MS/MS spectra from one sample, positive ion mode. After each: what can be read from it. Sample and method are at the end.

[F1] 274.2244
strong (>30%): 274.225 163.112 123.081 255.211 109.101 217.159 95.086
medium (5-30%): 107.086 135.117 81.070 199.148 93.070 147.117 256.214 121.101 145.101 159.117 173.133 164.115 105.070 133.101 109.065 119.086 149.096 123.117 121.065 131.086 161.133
Low-mass fragments fit 109.101 C8H13+, 107.086 C8H11+, 95.086 C7H11+, 93.070 C7H9+, 81.070 C6H9+. RT 5.2 min.

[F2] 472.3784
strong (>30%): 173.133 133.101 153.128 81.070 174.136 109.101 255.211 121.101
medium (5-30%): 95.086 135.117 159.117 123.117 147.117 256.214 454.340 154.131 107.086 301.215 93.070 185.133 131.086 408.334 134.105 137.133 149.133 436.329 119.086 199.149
Tentative composition C30H50NO3+. RT 5.3 min.
Fragment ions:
  81.070 C6H9+
  93.070 C7H9+
  95.086 C7H11+
  107.086 C8H11+
  109.101 C8H13+
  119.086 C9H11+
  137.133 C10H17+
  149.133 C11H17+
  153.128 C10H17O+
  185.133 C14H17+
  199.149 C15H19+
  255.211 C19H27+
  301.215 C20H29O2+

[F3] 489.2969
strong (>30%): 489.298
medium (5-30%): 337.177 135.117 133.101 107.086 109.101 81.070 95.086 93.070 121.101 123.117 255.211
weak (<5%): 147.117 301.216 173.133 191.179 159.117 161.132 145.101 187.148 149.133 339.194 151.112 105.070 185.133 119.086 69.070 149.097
Likely formula C30H42O4 ([M+Na]+, ion C30H42NaO4+). Another ion of the same compound would help confirm this. RT 5.3 min.
Fragment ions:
  69.070 C5H9+
  81.070 C6H9+
  93.070 C7H9+
  95.086 C7H11+
  105.070 C8H9+
  107.086 C8H11+
  109.101 C8H13+
  119.086 C9H11+
  149.097 C10H13O+
  149.133 C11H17+
  151.112 C10H15O+
  161.132 C12H17+
  185.133 C14H17+
  187.148 C14H19+
  191.179 C14H23+
  255.211 C19H27+
  301.216 C20H29O2+
  337.177 C20H26NaO3+
  339.194 C20H28NaO3+
  489.298 precursor

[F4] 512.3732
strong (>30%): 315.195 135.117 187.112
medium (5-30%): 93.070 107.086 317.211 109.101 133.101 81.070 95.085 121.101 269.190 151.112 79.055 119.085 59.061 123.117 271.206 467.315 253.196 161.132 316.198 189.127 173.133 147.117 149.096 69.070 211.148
Likely formula C32H46O4 ([M+NH4]+, ion C32H50NO4+). RT 5.4 min.
Fragment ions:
  69.070 C5H9+
  79.055 C6H7+
  81.070 C6H9+
  93.070 C7H9+
  95.085 C7H11+
  107.086 C8H11+
  109.101 C8H13+
  119.085 C9H11+
  149.096 C10H13O+
  151.112 C10H15O+
  161.132 C12H17+
  187.112 C13H15O+
  189.127 C13H17O+
  211.148 C16H19+
  253.196 C19H25+
  269.190 C19H25O+
  271.206 C19H27O+
  315.195 C20H27O3+
  317.211 C20H29O3+
  467.315 C30H43O4+

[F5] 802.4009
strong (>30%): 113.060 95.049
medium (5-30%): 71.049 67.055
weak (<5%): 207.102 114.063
Low-mass fragments fit 95.049 C6H7O+, 71.049 C4H7O+, 67.055 C5H7+. RT 5.4 min.

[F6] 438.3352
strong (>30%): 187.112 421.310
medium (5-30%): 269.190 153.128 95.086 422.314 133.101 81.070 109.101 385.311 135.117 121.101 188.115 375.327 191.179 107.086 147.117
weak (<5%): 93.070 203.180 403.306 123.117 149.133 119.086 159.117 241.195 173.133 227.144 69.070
Likely formula C29H40O2 ([M+NH4]+, ion C29H44NO2+). RT 5.5 min.
Fragment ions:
  81.070 C6H9+
  93.070 C7H9+
  95.086 C7H11+
  107.086 C8H11+
  109.101 C8H13+
  119.086 C9H11+
  149.133 C11H17+
  153.128 C10H17O+
  187.112 C13H15O+
  191.179 C14H23+
  203.180 C15H23+
  269.190 C19H25O+
  385.311 C26H41O2+
  421.310 C29H41O2+

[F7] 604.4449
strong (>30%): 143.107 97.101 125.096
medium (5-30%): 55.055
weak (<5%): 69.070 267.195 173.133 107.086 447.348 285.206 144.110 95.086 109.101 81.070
Low-mass fragments fit 143.107 C8H15O2+, 125.096 C8H13O+, 97.101 C7H13+, 55.055 C4H7+. RT 5.5 min.

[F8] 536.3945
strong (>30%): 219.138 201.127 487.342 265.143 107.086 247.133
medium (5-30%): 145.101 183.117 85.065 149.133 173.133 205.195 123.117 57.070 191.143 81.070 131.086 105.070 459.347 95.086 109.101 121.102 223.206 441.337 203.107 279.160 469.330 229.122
Tentative composition C31H54NO6+. RT 5.6 min.
Fragment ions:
  57.070 C4H9+
  81.070 C6H9+
  85.065 C5H9O+
  95.086 C7H11+
  105.070 C8H9+
  107.086 C8H11+
  109.101 C8H13+
  149.133 C11H17+
  183.117 C14H15+
  191.143 C13H19O+
  201.127 C14H17O+
  203.107 C13H15O2+
  205.195 C15H25+
  219.138 C14H19O2+
  223.206 C15H27O+
  229.122 C15H17O2+
  247.133 C15H19O3+
  265.143 C15H21O4+
  279.160 C16H23O4+
  441.337 C29H45O3+
  459.347 C29H47O4+
  469.330 C30H45O4+
  487.342 C30H47O5+

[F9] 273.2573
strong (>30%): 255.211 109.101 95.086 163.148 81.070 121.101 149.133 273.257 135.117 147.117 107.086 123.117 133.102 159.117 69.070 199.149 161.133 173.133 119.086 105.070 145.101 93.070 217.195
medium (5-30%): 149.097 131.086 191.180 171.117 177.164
The ion is C20H33+. RT 5.6 min.
Fragment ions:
  69.070 C5H9+
  81.070 C6H9+
  93.070 C7H9+
  95.086 C7H11+
  105.070 C8H9+
  107.086 C8H11+
  109.101 C8H13+
  119.086 C9H11+
  149.133 C11H17+
  161.133 C12H17+
  163.148 C12H19+
  177.164 C13H21+
  191.180 C14H23+
  217.195 C16H25+
  273.257 precursor

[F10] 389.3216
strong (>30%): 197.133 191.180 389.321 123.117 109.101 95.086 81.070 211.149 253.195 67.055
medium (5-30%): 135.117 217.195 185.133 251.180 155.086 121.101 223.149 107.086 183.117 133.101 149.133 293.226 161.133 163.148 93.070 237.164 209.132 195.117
Formula candidates: C29H41+ (100% of fragment height). Under C29H41+: assigned ions: 293.226 C22H29+, 253.195 C19H25+, 251.180 C19H23+, 237.164 C18H21+, 223.149 C17H19+, 217.195 C16H25+, 211.149 C16H19+, 209.132 C16H17+, 197.133 C15H17+, 195.117 C15H15+, 191.180 C14H23+, 185.133 C14H17+, 183.117 C14H15+, 163.148 C12H19+, 161.133 C12H17+, 155.086 C12H11+, 149.133 C11H17+, 109.101 C8H13+, 107.086 C8H11+, 95.086 C7H11+, 93.070 C7H9+, 81.070 C6H9+, 67.055 C5H7+. RT 5.6 min.

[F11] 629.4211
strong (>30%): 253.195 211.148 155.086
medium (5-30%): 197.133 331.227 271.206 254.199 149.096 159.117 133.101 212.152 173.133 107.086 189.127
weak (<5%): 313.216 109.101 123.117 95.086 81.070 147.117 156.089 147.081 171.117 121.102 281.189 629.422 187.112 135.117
Low-mass fragments fit 155.086 C12H11+, 107.086 C8H11+. RT 5.7 min.

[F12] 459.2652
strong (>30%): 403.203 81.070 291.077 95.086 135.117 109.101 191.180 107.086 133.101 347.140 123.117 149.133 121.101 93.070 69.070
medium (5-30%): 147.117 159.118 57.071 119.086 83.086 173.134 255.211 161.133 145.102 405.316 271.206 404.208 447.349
Formula candidates: C27H40O4P+ (100% of fragment height); C29H35N2O3+ (100% of fragment height). If right, neutral C27H39O4P, [M+H]+. Under C27H40O4P+: fragment formulas: 403.203 C23H32O4P+, 347.140 C19H24O4P+, 291.077 C15H16O4P+, 271.206 C19H27O+, 255.211 C19H27+, 191.180 C14H23+, 161.133 C12H17+, 149.133 C11H17+, 119.086 C9H11+, 109.101 C8H13+, 107.086 C8H11+, 95.086 C7H11+, 93.070 C7H9+, 83.086 C6H11+, 81.070 C6H9+, 69.070 C5H9+, 57.071 C4H9+. Neutral losses: C4H8 to 403.203. RT 5.8 min.

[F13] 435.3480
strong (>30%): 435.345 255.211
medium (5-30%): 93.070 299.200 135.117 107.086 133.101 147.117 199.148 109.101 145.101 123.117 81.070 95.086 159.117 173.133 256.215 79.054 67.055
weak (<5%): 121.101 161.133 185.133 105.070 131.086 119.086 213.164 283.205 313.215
Tentative composition C27H47O4+. RT 5.8 min.
Fragment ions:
  67.055 C5H7+
  79.054 C6H7+
  81.070 C6H9+
  93.070 C7H9+
  95.086 C7H11+
  105.070 C8H9+
  107.086 C8H11+
  109.101 C8H13+
  119.086 C9H11+
  161.133 C12H17+
  185.133 C14H17+
  199.148 C15H19+
  213.164 C16H21+
  435.345 precursor

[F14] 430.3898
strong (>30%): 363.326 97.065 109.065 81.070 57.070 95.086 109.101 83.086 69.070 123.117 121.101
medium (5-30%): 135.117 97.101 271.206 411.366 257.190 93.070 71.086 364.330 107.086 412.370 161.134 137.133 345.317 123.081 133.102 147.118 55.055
Formula candidates: C25H52NO4+ (85% of fragment height). Under C25H52NO4+: fragment formulas: 363.326 C24H43O2+, 345.317 C24H41O+, 161.134 C12H17+, 137.133 C10H17+, 123.081 C8H11O+, 109.101 C8H13+, 109.065 C7H9O+, 107.086 C8H11+, 97.101 C7H13+, 97.065 C6H9O+, 95.086 C7H11+, 93.070 C7H9+, 83.086 C6H11+, 81.070 C6H9+, 71.086 C5H11+, 69.070 C5H9+, 57.070 C4H9+, 55.055 C4H7+. RT 5.8 min.

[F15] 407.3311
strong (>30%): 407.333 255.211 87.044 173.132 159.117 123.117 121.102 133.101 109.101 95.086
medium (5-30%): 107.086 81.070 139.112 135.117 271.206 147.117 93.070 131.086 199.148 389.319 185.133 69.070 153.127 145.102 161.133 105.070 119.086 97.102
Tentative composition C29H43O+. RT 5.8 min.
Fragment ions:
  69.070 C5H9+
  81.070 C6H9+
  93.070 C7H9+
  95.086 C7H11+
  97.102 C7H13+
  105.070 C8H9+
  107.086 C8H11+
  109.101 C8H13+
  119.086 C9H11+
  139.112 C9H15O+
  153.127 C10H17O+
  161.133 C12H17+
  185.133 C14H17+
  199.148 C15H19+
  255.211 C19H27+
  271.206 C19H27O+
  389.319 C29H41+
  407.333 precursor

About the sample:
Source given for the study: environmental samples
Instrument: Q Exactive
Study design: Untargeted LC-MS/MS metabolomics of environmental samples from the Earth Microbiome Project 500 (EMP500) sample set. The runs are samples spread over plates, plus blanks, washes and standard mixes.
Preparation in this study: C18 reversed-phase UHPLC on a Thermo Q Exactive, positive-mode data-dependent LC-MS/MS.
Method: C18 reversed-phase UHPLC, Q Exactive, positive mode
Dataset: EMP 500 Metabolomics
Keywords: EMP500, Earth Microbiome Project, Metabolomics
